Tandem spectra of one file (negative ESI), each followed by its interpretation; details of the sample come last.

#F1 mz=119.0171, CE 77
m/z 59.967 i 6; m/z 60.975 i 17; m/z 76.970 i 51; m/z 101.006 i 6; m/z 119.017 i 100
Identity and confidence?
Ion formula probably C4H7O2S-. Likely class: Sulfonyls. Estimated probability 0.51. Retention time: 627 s.
Peak formulas, by exact mass: 119.017 C4H7O2S- (precursor) | 101.006 C4H5OS- (loss of H2O) | 76.970 CHO2S- (loss of C3H6) | 60.975 CHOS- (loss of C3H6O)

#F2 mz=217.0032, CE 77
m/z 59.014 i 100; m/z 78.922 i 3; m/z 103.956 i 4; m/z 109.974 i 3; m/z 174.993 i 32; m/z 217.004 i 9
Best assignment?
Formula candidates: C4H11O6P2- 0.43; C5H5N4O4S- 0.11. Losses from the precursor: C2H2O to 174.993. Retention time: 627 s.

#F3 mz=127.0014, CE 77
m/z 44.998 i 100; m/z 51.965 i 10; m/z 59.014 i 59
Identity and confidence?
Reads as salt cluster ion (C3H4O4Na-). Estimated probability 0.97. Retention time: 626 s.

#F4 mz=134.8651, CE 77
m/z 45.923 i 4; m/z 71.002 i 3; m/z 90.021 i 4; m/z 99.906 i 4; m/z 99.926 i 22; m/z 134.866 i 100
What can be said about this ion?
Likely inorganic or metal-containing ion. Estimated probability 0.65. The spectrum may be mixed. Retention time: 621 s.

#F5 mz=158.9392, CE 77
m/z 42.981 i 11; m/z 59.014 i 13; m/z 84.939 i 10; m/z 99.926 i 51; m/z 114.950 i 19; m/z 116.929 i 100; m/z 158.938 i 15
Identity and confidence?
Likely inorganic or metal-containing ion. Estimated probability 0.80. Retention time: 618 s.

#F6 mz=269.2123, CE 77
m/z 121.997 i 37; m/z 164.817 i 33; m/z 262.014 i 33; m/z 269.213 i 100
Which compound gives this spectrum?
Ion formula probably C16H29O3-. May be an in-source fragment. Retention time: 625 s.

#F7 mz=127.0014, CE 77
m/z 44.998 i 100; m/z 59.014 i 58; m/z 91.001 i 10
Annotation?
Reads as salt cluster ion (C3H4O4Na-). This scan alone may not settle the call. Estimated probability 0.95. Retention time: 618 s.

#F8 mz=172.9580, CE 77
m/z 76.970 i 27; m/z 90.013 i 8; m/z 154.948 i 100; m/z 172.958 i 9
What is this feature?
Ion formula probably C2H5O5S2-. Estimated probability 0.52. Retention time: 619 s.
Peak formulas, by exact mass: 172.958 C2H5O5S2- (precursor) | 154.948 C2H3O4S2- (loss of H2O) | 76.970 CHO2S- (loss of CH4O3S)

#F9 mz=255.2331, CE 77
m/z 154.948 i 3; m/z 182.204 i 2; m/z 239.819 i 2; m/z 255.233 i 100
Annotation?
Composition C16H31O2-; not identified further. May be an in-source fragment. Retention time: 625 s.

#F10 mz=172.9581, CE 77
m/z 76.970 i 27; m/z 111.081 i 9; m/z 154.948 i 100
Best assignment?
Composition C2H5O5S2-; not identified further. This scan alone may not settle the call. Estimated probability 0.92. Retention time: 622 s.
Peak formulas, by exact mass: 154.948 C2H3O4S2- (loss of H2O) | 76.970 CHO2S- (loss of CH4O3S)

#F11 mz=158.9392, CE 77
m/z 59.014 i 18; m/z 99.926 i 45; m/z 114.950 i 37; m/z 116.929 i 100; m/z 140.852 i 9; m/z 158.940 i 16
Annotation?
Likely inorganic or metal-containing ion. Estimated probability 0.80. Retention time: 622 s.

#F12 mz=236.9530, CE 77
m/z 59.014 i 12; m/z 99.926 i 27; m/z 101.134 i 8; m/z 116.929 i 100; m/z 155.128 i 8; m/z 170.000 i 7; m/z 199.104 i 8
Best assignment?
Likely inorganic or metal-containing ion. This scan alone may not settle the call. Estimated probability 0.78. Retention time: 622 s.

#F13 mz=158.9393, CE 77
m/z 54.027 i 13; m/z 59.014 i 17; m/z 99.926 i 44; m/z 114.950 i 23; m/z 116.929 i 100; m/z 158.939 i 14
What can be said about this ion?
Likely inorganic or metal-containing ion. Estimated probability 0.80. Retention time: 626 s.

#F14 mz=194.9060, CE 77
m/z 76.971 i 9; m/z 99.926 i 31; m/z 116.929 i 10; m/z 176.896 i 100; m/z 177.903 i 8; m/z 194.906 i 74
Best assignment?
Likely inorganic or metal-containing ion. Estimated probability 0.80. Retention time: 622 s.

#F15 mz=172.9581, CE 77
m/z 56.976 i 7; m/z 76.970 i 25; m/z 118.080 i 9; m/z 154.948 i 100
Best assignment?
Composition C2H5O5S2-; not identified further. This scan alone may not settle the call. Estimated probability 0.92. Retention time: 626 s.
Peak formulas, by exact mass: 154.948 C2H3O4S2- (loss of H2O) | 76.970 CHO2S- (loss of CH4O3S)

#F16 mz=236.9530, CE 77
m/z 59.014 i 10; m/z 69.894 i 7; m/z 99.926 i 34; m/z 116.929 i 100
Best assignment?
Likely inorganic or metal-containing ion. This scan alone may not settle the call. Estimated probability 0.78. Retention time: 619 s.

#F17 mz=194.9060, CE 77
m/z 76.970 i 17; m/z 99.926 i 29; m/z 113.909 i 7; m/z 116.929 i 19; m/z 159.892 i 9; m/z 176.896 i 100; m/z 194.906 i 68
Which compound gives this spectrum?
Likely inorganic or metal-containing ion. Estimated probability 0.80. Retention time: 625 s.

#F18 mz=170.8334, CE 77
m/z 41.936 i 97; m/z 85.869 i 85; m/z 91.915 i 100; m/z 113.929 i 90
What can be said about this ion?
Likely inorganic or metal-containing ion. Estimated probability 0.65. The spectrum may be mixed. Retention time: 617 s.

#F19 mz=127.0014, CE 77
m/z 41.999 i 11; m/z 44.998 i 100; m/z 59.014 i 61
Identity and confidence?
Reads as salt cluster ion (C3H4O4Na-). Estimated probability 0.97. Retention time: 622 s.

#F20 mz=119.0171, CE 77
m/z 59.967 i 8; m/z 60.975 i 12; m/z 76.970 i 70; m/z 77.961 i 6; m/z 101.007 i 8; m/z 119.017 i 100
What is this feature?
Ion formula probably C4H7O2S-. Likely class: Sulfonyls. Estimated probability 0.51. Retention time: 623 s.
Peak formulas, by exact mass: 119.017 C4H7O2S- (precursor) | 101.007 C4H5OS- (loss of H2O) | 76.970 CHO2S- (loss of C3H6) | 60.975 CHOS- (loss of C3H6O)

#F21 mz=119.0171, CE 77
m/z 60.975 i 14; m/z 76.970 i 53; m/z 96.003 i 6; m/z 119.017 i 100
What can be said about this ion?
Ion C4H7O2S-, likely [M-H]- of C4H8O2S; structure open. Estimated probability 0.79. Retention time: 619 s.
Chance of each structure for C4H8O2S [M-H]-: Allyl methyl sulfone, C=CCS(C)(=O)=O, p=15% | not listed, p=85%
Peak formulas, by exact mass: 119.017 C4H7O2S- (precursor) | 76.970 CHO2S- (loss of C3H6) | 60.975 CHOS- (loss of C3H6O)

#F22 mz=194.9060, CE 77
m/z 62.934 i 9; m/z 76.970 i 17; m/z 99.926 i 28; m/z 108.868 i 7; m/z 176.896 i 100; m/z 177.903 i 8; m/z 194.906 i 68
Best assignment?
Likely inorganic or metal-containing ion. Estimated probability 0.80. Retention time: 618 s.

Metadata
Species: Escherichia coli
Acquired on: Thermo Orbitrap Exploris 240
Preparation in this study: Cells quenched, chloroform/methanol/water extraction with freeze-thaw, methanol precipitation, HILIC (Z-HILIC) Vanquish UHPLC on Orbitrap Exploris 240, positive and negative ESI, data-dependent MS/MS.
Strain: clinical isolate
Dose: 4x MIC
Material: bacterial cell pellet
Time: 2 h
Study: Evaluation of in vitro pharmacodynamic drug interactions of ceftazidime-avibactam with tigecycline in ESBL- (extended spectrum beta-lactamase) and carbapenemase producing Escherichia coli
